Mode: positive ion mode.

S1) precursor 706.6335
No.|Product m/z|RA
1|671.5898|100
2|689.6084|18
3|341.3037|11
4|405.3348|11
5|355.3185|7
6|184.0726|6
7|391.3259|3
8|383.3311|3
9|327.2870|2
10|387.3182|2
Ion formula probably C44H84NO5+. tR 531 s.

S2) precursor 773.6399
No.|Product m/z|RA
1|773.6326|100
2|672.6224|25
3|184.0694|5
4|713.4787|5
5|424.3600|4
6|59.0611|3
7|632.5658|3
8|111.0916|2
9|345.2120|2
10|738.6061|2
Low-mass fragments fit 111.0916 C6H11N2+, 59.0611 C2H7N2+. tR 531 s.

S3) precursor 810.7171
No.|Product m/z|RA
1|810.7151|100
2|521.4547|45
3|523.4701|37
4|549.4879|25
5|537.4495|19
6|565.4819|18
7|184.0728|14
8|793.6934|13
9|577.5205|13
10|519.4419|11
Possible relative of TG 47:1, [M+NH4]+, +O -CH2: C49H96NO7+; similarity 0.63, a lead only. tR 532 s.

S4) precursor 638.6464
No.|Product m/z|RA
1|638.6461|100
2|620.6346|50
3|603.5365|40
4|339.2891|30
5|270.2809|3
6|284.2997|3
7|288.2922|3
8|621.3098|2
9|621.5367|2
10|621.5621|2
Likely formula C41H83NO3 ([M+H]+, ion C41H84NO3+). Likely class: Sphingolipids. This scan alone may not settle the call. tR 533 s.
Assigned peaks: 339.2891: C21H39O3+; 620.6346: C41H82NO2+ (loss of H2O); 638.6461: C41H84NO3+ precursor

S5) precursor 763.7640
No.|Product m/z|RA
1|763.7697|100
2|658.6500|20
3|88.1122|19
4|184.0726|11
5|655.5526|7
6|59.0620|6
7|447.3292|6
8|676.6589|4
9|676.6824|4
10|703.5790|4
Low-mass fragments fit 88.1122 C5H14N+. tR 535 s.

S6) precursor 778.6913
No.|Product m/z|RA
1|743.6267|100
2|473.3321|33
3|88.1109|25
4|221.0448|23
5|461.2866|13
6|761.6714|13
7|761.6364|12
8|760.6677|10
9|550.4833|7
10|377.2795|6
Ion formula probably C48H92NO6+. This scan alone may not settle the call. tR 537 s.

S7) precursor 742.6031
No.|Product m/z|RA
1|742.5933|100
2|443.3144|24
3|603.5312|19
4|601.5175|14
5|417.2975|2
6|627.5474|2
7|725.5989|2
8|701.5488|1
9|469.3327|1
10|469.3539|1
Likely formula C46H76O6 ([M+NH4]+, ion C46H80NO6+). tR 539 s.
Chance of each structure for C46H76O6 [M+NH4]+: 14% 1,3-bis[[(Z)-octadec-9-enoyl]oxy]propan-2-yl benzoate, CCCCCCCCC=CCCCCCCCC(=O)OCC(COC(=O)CCCCCCCC=CCCCCCCCC)OC(=O)c1ccccc1; 13% CCCCCCCCC=CCCCCCCCC(=O)OCC(COC(=O)c1ccccc1)OC(=O)CCCCCCCC=CCCCCCCCC (in silico); 5% CCCCCCCCC=CCCCCCCCC(=O)OCC(COc1ccc(C=O)cc1)OC(=O)CCCCCCCC=CCCCCCCCC; 68% other
Assigned peaks: 417.2975: C26H41O4+; 443.3144: C28H43O4+; 469.3327: C30H45O4+; 601.5175: C39H69O4+; 603.5312: C39H71O4+; 627.5474: C45H71O+; 742.5933: C46H80NO6+ precursor

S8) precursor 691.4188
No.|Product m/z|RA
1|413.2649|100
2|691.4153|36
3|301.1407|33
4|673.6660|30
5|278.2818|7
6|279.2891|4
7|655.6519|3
Ion formula probably C40H60NaO8+. tR 541 s.
Assigned peaks: 301.1407: C16H22NaO4+; 413.2649: C24H38NaO4+; 691.4153: C40H60NaO8+ precursor

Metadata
Organism or sample type: Homo sapiens
Sample metadata: medium: delipidated serum DMEM; method: positive mode QTOF; treatment: BSA-oleic acid; genotype: TM6SF2 wild type overexpression; time: 24 hours; strain: HuH-7_Lok; dose: 200 uM; material: cells
Dataset: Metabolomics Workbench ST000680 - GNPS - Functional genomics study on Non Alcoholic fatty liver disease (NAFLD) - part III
